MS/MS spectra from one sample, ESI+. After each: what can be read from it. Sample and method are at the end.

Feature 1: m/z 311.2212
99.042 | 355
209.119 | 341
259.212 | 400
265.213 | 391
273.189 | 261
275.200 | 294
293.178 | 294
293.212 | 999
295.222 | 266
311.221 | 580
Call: Mass differences fit H2O to 293.212, 2 H2O to 275.200. No confident formula. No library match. Retention time: 4.4 min.

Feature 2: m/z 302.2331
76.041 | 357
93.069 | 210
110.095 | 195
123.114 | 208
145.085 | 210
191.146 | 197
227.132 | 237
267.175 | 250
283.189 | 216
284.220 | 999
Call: Tentative composition C16H32NO4+. This scan alone may not settle the call. Some main peaks are unassigned, so the spectrum may be mixed. Retention time: 4.5 min.

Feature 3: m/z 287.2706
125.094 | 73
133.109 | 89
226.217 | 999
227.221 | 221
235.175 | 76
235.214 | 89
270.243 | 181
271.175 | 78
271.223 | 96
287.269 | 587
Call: Tentative composition C16H35N2O2+. Retention time: 4.5 min.
Peaks: 287.269 precursor; 270.243 C16H32NO2+ (loss of NH3); 226.217 C14H28NO+ (loss of C2H7NO)

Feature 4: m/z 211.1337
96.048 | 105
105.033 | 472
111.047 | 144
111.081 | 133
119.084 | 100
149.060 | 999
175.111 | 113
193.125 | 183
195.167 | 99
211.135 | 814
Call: Tentative composition C12H19O3+. Retention time: 4.4 min.
Peaks: 211.135 precursor; 193.125 C12H17O2+ (loss of H2O); 149.060 C9H9O2+ (loss of C3H10O); 111.081 C7H11O+; 105.033 C7H5O+

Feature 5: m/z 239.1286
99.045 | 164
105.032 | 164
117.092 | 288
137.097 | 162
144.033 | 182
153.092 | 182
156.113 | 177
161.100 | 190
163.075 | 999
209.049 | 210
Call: Tentative composition C13H19O4+. This scan alone may not settle the call. Some main peaks are unassigned, so the spectrum may be mixed. Retention time: 4.8 min.

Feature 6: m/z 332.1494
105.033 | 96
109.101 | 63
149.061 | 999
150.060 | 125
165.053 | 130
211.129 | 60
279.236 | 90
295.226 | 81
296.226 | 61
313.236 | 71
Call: Tentative composition C18H22NO5+. This scan alone may not settle the call. Retention time: 4.7 min.
Peaks: 149.061 C9H9O2+; 109.101 C8H13+; 105.033 C7H5O+

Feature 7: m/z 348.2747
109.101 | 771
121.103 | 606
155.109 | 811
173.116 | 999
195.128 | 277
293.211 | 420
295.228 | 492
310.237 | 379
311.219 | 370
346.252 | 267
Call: Tentative composition C18H38NO5+. Retention time: 4.2 min.

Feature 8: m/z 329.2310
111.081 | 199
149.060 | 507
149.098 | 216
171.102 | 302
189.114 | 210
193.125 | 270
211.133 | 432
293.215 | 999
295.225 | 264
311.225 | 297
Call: Tentative composition C18H33O5+. This scan alone may not settle the call. Retention time: 4.4 min.
Peaks: 311.225 C18H31O4+ (loss of H2O); 293.215 C18H29O3+ (loss of 2 H2O); 211.133 C12H19O3+; 189.114 C9H17O4+; 171.102 C9H15O3+; 149.098 C10H13O+; 149.060 C9H9O2+; 111.081 C7H11O+

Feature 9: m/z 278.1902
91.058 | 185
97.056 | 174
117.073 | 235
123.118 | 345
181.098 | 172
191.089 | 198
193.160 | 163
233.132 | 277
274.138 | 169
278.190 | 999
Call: Tentative composition C20H24N+. This scan alone may not settle the call. Some main peaks are unassigned, so the spectrum may be mixed. Retention time: 4.8 min.

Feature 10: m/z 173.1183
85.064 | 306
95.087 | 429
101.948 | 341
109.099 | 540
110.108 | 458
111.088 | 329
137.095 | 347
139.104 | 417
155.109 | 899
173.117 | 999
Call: Ion C9H17O3+, likely [M+H]+ of C9H16O3; structure open. Retention time: 4.2 min.

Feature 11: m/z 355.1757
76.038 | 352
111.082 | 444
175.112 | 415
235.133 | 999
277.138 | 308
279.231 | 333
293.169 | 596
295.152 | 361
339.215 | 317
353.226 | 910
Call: Mass differences fit C2H4O2 to 295.152, C6H12O6 to 175.112. Low-mass fragments fit 76.038 C2H6NO2+. No confident formula. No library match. Retention time: 4.2 min.

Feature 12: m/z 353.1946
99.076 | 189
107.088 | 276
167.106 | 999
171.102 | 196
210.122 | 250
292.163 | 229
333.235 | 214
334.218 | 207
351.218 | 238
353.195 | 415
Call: Tentative composition C17H30NaO6+. This ion alone may not settle the call. Retention time: 4.7 min.

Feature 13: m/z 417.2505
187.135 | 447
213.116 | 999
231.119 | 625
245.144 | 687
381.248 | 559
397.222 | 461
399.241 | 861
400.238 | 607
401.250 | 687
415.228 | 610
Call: Mass differences fit H2O to 399.241. No confident formula. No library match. Retention time: 4.5 min.

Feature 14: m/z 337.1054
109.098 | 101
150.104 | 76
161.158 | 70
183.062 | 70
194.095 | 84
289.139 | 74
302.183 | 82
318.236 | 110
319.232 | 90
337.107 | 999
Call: Ion formula C18H18NaO5+; adduct and structure open. This ion alone may not settle the call. Retention time: 4.3 min.

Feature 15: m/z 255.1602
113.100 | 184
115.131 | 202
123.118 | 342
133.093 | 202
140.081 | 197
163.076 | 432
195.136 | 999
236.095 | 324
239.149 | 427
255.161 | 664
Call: Tentative composition C14H23O4+. This scan alone may not settle the call. Some main peaks are unassigned, so the spectrum may be mixed. Retention time: 4.5 min.

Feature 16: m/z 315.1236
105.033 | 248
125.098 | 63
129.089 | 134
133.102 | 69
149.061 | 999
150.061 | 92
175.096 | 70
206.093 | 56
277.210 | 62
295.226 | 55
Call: Tentatively Diethylene glycol dibenzoate, O=C(OCCOCCOC(=O)c1ccccc1)c1ccccc1 (C18H18O5, [M+H]+). Retention time: 4.4 min.
Ranked candidates for C18H18O5 [M+H]+: Diethylene glycol dibenzoate, O=C(OCCOCCOC(=O)c1ccccc1)c1ccccc1 (0.63); none of these (0.37)
Peaks: 149.061 C9H9O2+; 133.102 C10H13+; 125.098 C8H13O+; 105.033 C7H5O+

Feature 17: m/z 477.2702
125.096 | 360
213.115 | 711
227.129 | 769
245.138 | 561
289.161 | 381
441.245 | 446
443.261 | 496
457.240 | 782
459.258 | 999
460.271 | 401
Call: Mass differences fit H2O to 459.258. No confident formula. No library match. Retention time: 4.2 min.

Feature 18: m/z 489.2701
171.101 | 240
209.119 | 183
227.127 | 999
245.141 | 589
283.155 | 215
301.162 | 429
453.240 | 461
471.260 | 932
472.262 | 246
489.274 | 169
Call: Tentative composition C24H41O10+. This scan alone may not settle the call. Retention time: 4.4 min.

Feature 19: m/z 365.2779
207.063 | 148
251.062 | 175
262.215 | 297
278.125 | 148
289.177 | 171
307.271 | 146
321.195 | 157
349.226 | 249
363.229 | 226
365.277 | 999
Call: Tentative composition C19H38N2NaO3+. This scan alone may not settle the call. Some main peaks are unassigned, so the spectrum may be mixed. Retention time: 4.7 min.

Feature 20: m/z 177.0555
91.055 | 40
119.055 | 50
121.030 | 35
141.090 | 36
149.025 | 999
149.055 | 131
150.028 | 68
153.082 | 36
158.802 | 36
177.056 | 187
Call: Ion formula C10H9O3+; adduct and structure open. This scan alone may not settle the call. Retention time: 4.6 min.
Ranked candidates for C10H10O4 [M+H-H2O]+: Monoethyl phthalate, CCOC(=O)c1ccccc1C(=O)O (0.32); none of these (0.68)
Peaks: 177.056 precursor; 149.025 C8H5O3+ (loss of C2H4)

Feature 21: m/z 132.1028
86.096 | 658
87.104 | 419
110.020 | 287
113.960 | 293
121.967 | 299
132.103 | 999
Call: Ion C6H14NO2+, likely [M+H]+ of C6H13NO2; structure open. Class: Carboxylic acids and derivatives. Retention time: 4.4 min.
Ranked candidates for C6H13NO2 [M+H]+: Leucine, CC(C)CC(N)C(=O)O (0.26); Isoleucine, CCC(C)C(N)C(=O)O (0.06); none of these (0.68)
Peaks: 132.103 precursor; 86.096 C5H12N+ (loss of CH2O2)

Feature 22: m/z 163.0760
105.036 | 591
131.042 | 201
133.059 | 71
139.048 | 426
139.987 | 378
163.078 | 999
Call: Tentative composition C10H11O2+. This scan alone may not settle the call. Retention time: 4.8 min.

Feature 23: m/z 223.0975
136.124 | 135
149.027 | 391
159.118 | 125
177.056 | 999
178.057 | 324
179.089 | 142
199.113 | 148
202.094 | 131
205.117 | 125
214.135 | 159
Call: Ion C12H15O4+, likely [M+H]+ of C12H14O4; structure open. Some main peaks are unassigned, so the spectrum may be mixed. Retention time: 4.7 min.

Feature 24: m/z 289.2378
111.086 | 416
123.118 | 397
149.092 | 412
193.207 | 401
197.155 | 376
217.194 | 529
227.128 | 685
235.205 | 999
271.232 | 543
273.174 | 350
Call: Tentative composition C16H33O4+. This scan alone may not settle the call. Some main peaks are unassigned, so the spectrum may be mixed. Retention time: 4.4 min.

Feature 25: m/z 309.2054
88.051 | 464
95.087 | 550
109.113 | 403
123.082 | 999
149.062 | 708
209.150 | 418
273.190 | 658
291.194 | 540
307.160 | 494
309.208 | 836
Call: Tentative composition C18H29O4+. This scan alone may not settle the call. Some main peaks are unassigned, so the spectrum may be mixed. Retention time: 4.3 min.

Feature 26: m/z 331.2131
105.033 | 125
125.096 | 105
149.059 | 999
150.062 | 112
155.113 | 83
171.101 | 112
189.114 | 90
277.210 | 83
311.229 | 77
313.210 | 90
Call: Tentative composition C17H31O6+. This scan alone may not settle the call. Retention time: 4.8 min.
Peaks: 189.114 C9H17O4+; 149.059 C9H9O2+; 125.096 C8H13O+; 105.033 C7H5O+

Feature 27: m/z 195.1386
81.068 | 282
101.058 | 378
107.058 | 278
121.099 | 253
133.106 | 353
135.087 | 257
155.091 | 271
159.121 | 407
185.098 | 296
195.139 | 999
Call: Ion formula C12H19O2+; adduct and structure open. This scan alone may not settle the call. Some main peaks are unassigned, so the spectrum may be mixed. Retention time: 4.2 min.

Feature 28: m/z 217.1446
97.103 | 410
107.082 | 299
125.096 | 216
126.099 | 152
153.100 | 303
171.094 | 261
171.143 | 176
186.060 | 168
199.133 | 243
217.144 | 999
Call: Tentative composition C11H21O4+. Some main peaks are unassigned, so the spectrum may be mixed. Retention time: 4.3 min.

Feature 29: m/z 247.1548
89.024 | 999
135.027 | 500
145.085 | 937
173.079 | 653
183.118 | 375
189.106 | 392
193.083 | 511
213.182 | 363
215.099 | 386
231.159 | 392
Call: Ion formula C12H23O5+; adduct and structure open. This scan alone may not settle the call. Some main peaks are unassigned, so the spectrum may be mixed. Retention time: 4.8 min.

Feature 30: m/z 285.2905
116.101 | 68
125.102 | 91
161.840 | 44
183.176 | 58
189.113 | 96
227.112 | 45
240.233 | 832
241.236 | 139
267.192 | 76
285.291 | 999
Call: Ion C17H37N2O+, likely [M+H]+ of C17H36N2O; structure open. This scan alone may not settle the call. Retention time: 4.6 min.
Peaks: 285.291 precursor; 240.233 C15H30NO+ (loss of C2H7N); 183.176 C12H23O+

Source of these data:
Species: Homo sapiens
Acquired on: maXis
Preparation in this study: Swab samples, reversed-phase C18 column, positive ion mode LC-MS on a maXis qTOF instrument.
Sample: material: swab, ear; method: C18 column, positive mode, maXis
Study: Surferbiome Morocco
